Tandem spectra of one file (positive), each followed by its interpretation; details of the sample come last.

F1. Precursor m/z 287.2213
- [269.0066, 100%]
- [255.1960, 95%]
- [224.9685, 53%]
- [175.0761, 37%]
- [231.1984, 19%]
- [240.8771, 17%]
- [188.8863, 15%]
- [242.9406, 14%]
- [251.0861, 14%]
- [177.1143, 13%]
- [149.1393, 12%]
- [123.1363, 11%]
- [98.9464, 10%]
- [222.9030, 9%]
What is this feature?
Best ion formula, uncertain: C16H31O4+. Some main peaks are unassigned, so the spectrum may be mixed. RT 69.0 min. CE 35.

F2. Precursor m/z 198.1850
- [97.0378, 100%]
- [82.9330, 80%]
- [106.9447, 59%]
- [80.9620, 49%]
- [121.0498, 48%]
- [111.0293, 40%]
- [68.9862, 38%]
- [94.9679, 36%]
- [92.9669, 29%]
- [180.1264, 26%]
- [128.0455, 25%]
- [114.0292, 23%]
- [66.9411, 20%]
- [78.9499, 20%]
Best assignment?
Best ion formula, uncertain: C12H24NO+. Some main peaks are unassigned, so the spectrum may be mixed. RT 69.0 min. CE 35.

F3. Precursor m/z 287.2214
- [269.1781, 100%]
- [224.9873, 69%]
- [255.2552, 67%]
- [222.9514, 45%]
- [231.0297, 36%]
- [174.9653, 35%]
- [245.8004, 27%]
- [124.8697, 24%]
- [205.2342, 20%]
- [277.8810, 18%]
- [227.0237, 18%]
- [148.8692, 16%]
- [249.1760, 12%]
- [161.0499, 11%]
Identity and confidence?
Best ion formula, uncertain: C16H31O4+. Some main peaks are unassigned, so the spectrum may be mixed. RT 69.0 min. CE 35.

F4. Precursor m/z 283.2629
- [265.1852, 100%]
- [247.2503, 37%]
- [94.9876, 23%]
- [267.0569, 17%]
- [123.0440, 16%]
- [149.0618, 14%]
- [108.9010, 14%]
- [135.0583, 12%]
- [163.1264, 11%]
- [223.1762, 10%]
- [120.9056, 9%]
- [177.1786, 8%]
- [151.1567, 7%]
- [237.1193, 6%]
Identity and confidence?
Unassigned. RT 69.2 min. CE 35.

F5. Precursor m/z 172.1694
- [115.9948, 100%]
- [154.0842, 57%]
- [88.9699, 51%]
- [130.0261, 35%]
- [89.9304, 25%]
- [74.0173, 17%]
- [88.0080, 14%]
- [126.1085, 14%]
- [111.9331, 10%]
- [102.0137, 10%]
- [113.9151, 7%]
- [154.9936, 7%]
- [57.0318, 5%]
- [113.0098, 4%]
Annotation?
Best ion formula, uncertain: C10H22NO+. A better scan would help confirm this. Some main peaks are unassigned, so the spectrum may be mixed. The spectrum may be mixed. RT 69.4 min. CE 35.

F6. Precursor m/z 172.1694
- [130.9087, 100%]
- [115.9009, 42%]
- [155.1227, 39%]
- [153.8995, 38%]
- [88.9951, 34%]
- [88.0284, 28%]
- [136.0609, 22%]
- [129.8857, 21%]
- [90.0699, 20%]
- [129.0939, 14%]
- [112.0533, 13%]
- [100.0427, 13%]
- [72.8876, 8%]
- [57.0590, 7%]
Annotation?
Best ion formula, uncertain: C10H22NO+. Some main peaks are unassigned, so the spectrum may be mixed. RT 69.4 min. CE 35.

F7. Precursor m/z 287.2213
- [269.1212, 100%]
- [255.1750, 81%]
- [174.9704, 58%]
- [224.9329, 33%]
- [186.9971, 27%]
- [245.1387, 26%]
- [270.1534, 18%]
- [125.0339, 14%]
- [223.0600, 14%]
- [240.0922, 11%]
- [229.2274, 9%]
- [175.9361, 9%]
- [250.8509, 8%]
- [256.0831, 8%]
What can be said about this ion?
Best ion formula, uncertain: C16H31O4+. A better scan would help confirm this. Some main peaks are unassigned, so the spectrum may be mixed. RT 69.4 min. CE 35.

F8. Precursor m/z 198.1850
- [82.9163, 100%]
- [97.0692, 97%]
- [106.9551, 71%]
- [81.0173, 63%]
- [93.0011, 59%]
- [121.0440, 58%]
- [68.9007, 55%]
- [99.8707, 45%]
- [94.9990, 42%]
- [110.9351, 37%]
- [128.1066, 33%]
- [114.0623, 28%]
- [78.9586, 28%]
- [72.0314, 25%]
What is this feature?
Best ion formula, uncertain: C12H24NO+. Some main peaks are unassigned, so the spectrum may be mixed. RT 69.5 min. CE 35.

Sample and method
Acquired on: LTQ-FT (Thermo Fisher Scientific)
Run details: a blank or control run
Project: LC-MS analysis of parsley
